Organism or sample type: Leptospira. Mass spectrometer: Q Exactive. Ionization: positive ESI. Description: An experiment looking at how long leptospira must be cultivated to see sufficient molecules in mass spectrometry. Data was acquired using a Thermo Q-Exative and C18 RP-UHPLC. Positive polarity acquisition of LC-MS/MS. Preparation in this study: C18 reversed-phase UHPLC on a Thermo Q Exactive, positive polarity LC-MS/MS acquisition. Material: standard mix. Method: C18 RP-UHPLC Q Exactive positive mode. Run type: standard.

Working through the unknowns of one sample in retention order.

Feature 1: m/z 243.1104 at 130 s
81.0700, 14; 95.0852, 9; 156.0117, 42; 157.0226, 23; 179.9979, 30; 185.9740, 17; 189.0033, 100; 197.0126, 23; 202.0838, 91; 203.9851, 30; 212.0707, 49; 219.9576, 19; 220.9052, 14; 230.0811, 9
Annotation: Low-mass fragments fit 95.0852 C7H11+, 81.0700 C6H9+. No formula scored well. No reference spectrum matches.

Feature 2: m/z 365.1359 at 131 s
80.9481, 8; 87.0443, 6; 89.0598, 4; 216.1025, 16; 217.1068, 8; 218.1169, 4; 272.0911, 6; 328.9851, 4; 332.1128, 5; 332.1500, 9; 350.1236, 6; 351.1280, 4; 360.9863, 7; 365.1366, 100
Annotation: Tentative composition C20H22NaO5+. Another ion of the same compound would help confirm this.

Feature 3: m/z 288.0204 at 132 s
68.0498, 4 C4H6N+; 92.0495, 21 C6H6N+; 93.0528, 3; 108.0444, 40 C6H6NO+; 109.0477, 6; 110.0600, 4; 132.0137, 4; 156.0114, 100 C6H6NO2S+; 157.0150, 15; 158.0067, 21; 288.0199, 4 precursor
Annotation: [M+H]+ of C10H10ClN3O3S; best candidate, uncertain: Cc1onc(NS(=O)(=O)c2ccc(N)cc2)c1Cl. Estimated probability 0.67.
Candidates for C10H10ClN3O3S [M+H]+, with the chance of each: Cc1onc(NS(=O)(=O)c2ccc(N)cc2)c1Cl 0.67; something else 0.33

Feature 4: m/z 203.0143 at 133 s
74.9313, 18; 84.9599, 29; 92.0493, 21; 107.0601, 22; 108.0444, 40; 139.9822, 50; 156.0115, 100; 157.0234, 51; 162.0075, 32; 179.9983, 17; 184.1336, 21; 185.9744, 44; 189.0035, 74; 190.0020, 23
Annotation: No formula scored well. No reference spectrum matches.

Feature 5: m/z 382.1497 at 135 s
176.1071, 36 C11H14NO+; 194.0811, 12 C10H12NO3+; 204.1020, 30 C12H14NO2+; 222.1127, 58 C12H16NO3+; 232.0968, 10 C13H14NO3+; 256.0969, 11 C15H14NO3+; 274.1077, 12 C15H16NO4+; 292.1177, 100 C15H18NO5+ (C3H6O3 lost); 293.1208, 12; 320.1492, 16 C17H22NO5+ (CH2O3 lost); 338.1596, 78 C17H24NO6+ (CO2 lost); 339.1638, 11; 364.1394, 23 C18H22NO7+ (H2O lost); 382.1499, 30 precursor
Annotation: C18H24NO8+; most likely C18H23NO8 as [M+H]+. No structure assigned. Estimated probability 0.87.

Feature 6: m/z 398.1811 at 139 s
98.0602, 25 C5H8NO+; 124.0756, 23 C7H10NO+; 202.0503, 22 C11H8NO3+; 205.0495, 14 C11H9O4+; 260.0916, 11; 262.1073, 22 C14H16NO4+; 288.0855, 11 C12H16O8+•; 290.1383, 41 C16H20NO4+; 334.1285, 100 C17H20NO6+ (C2H8O2 lost); 335.1319, 17; 348.1448, 31 C18H22NO6+ (CH6O2 lost); 366.1550, 23 C18H24NO7+ (CH4O lost); 380.1729, 27; 398.1815, 97 precursor
Annotation: Tentative composition C19H28NO8+. Another ion of the same compound would help confirm this. Estimated probability 0.82.

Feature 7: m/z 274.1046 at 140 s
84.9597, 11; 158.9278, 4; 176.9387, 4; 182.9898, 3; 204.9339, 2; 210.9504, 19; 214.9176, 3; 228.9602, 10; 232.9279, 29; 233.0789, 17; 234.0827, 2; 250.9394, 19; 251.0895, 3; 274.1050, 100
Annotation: The ion is C13H17NNaO4+. Another ion of the same compound would help confirm this.

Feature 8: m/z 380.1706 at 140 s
175.0994, 2; 191.0941, 12 C11H13NO2+•; 206.1177, 100 C12H16NO2+; 207.1211, 11; 320.1490, 4 C17H22NO5+ (C2H4O2 lost); 380.1705, 3 precursor
Annotation: C19H26NO7+; most likely C19H25NO7 as [M+H]+. No structure assigned. Estimated probability 0.77.

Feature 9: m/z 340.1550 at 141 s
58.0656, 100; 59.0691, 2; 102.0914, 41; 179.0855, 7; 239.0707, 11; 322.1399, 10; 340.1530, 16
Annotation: Formula candidates: C20H22NO4+, score 0.52. If C20H22NO4+: main product ions: 239.0707 C15H11O3+, 179.0855 C14H11+, 102.0914 C5H12NO+, 58.0656 C3H8N+. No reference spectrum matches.

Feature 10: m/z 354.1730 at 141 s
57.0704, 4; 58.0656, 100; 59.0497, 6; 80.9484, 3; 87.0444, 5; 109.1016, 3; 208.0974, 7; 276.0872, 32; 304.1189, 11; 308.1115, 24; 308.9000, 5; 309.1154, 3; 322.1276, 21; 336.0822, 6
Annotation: Low-mass fragments fit 87.0444 C4H7O2+, 59.0497 C3H7O+, 58.0656 C3H8N+. No formula scored well. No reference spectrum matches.

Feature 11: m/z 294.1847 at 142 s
58.0656, 34 C3H8N+ dimethyliminium; 84.0809, 14 C5H10N+; 117.0699, 3; 153.0700, 3; 191.0856, 11 C15H11+; 205.1014, 9 C16H13+ (C4H11NO lost); 215.0860, 4; 216.0936, 21 C17H12+•; 231.1170, 33 C18H15+ (C2H9NO lost); 232.1203, 5; 233.1322, 3; 276.1745, 100 C20H22N+ (H2O lost); 277.1778, 18; 294.1849, 26 precursor
Annotation: [M+H]+ of C20H23NO, probably E-10-Hydroxyamitriptyline, CN(C)CCC=C1c2ccccc2CC(O)c2ccccc21. Likely class: Dibenzocycloheptenes. Estimated probability 0.73.
Candidates for C20H23NO [M+H]+, with the chance of each: E-10-Hydroxyamitriptyline, CN(C)CCC=C1c2ccccc2CC(O)c2ccccc21 0.73; CN(C)CCCC1(O)c2ccccc2C=Cc2ccccc21 0.05; something else 0.22

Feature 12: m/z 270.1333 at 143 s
56.9654, 9; 57.0704, 10 C4H9+; 59.0497, 14 C3H7O+; 69.0701, 5 C5H9+; 81.0702, 10 C6H9+; 92.0497, 14 C6H6N+; 95.0855, 16 C7H11+; 101.0598, 100 C5H9O2+; 108.0444, 24 C6H6NO+; 121.1015, 8 C9H13+; 156.0115, 91; 204.0463, 9; 238.1075, 66 C12H16NO4+ (CH4O lost); 239.1106, 11
Annotation: C13H20NO5+; most likely C13H19NO5 as [M+H]+. No structure assigned. Estimated probability 0.73.

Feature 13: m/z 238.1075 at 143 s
59.0496, 14 C3H7O+; 87.0442, 2 C4H7O2+; 89.0598, 6 C4H9O2+; 105.0336, 38 C7H5O+; 133.0860, 2 C6H13O3+; 163.0755, 22 C10H11O2+ (C2H5NO2 lost); 166.0865, 39 C9H12NO2+ (C3H4O2 lost); 167.0897, 3; 178.0864, 38 C10H12NO2+ (C2H4O2 lost); 179.0904, 4; 194.1177, 27 C11H16NO2+ (CO2 lost); 195.1208, 3; 197.0123, 2; 238.1075, 100 precursor
Annotation: C12H16NO4+; most likely C12H15NO4 as [M+H]+. No structure assigned. Estimated probability 0.75.

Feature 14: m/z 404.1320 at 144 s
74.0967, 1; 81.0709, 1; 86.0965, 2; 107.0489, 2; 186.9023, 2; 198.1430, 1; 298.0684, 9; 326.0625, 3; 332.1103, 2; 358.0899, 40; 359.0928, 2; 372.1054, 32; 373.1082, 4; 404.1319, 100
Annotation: Losses from the precursor: CH4O to 372.1054, C2H6O to 358.0899. Formula candidates: C24H22NO3S+, score 0.27. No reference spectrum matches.

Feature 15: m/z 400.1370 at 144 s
138.0913, 4 C8H12NO+; 142.0863, 4 C7H12NO2+; 154.0864, 7 C8H12NO2+; 164.1072, 11 C10H14NO+; 170.0814, 6 C8H12NO3+; 192.0630, 10 C8H11NNaO3+; 194.1176, 12 C11H16NO2+; 207.0265, 20 C8H8NaO5+; 222.1125, 5 C12H16NO3+; 223.0598, 4 C11H11O5+; 237.0761, 4 C12H13O5+; 251.0922, 3 C13H15O5+; 354.0955, 10 C17H17NNaO6+ (C2H6O lost); 400.1370, 100 precursor
Annotation: Tentative composition C19H23NNaO7+. Another ion of the same compound would help confirm this. Estimated probability 0.73.
